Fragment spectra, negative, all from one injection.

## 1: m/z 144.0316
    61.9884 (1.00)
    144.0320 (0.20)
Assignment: Best ion formula, uncertain: C6H2N5-. Some main peaks are unassigned, so the spectrum may be mixed. The spectrum may be mixed. Retention 523 s. Energy setting: 40.

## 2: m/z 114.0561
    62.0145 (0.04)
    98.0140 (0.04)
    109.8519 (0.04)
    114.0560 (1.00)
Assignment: Best ion formula, uncertain: C5H8NO2-. Retention 534 s. Energy setting: 40.

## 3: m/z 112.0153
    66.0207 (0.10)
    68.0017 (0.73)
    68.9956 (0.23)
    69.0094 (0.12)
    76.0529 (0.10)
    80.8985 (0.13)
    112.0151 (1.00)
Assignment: Fragments with one fitting formula: 69.0094 C2HN2O-. No confident formula. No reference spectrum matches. The spectrum may be mixed. Retention 526 s. Energy setting: 40.

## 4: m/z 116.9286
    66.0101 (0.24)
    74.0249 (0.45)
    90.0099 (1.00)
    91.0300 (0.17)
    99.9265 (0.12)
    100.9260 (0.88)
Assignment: No confident formula. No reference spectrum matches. Retention 521 s. Energy setting: 40.

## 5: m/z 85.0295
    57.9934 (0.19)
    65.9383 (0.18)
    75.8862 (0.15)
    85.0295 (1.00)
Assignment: Best ion formula, uncertain: C4H5O2-. The spectrum may be mixed. Retention 509 s. Energy setting: 10.

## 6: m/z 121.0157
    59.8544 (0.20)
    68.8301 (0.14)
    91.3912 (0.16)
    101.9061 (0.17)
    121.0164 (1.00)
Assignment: Best ion formula, uncertain: C4HN4O-. This scan alone may not settle the call. The spectrum may be mixed. Retention 521 s. Energy setting: 40.

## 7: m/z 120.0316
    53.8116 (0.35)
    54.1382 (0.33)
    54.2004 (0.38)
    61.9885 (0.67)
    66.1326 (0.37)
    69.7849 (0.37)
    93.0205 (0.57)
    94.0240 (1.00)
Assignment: Best ion formula, uncertain: C4H2N5-. This scan alone may not settle the call. Some main peaks are unassigned, so the spectrum may be mixed. Retention 523 s. Energy setting: 40.

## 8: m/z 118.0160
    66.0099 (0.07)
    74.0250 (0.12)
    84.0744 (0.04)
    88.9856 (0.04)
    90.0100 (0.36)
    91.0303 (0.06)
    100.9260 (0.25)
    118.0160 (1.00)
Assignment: Neutral losses: CO2 to 74.0250. Fragments with one fitting formula: 74.0250 C2H4NO2-. Possible markers: 74.0250 (glycinate). No confident formula. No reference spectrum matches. The spectrum may be mixed. Retention 517 s. Energy setting: 40.

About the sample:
Acquired on: Thermo Orbitrap Exploris 120
Sample metadata: run type: pooled QC; chromatography: HILIC; Atlantis Premier BEH Z-HILIC Column (2.1 × 100 mm, 1.7 μm); material: Tumor cells
Title: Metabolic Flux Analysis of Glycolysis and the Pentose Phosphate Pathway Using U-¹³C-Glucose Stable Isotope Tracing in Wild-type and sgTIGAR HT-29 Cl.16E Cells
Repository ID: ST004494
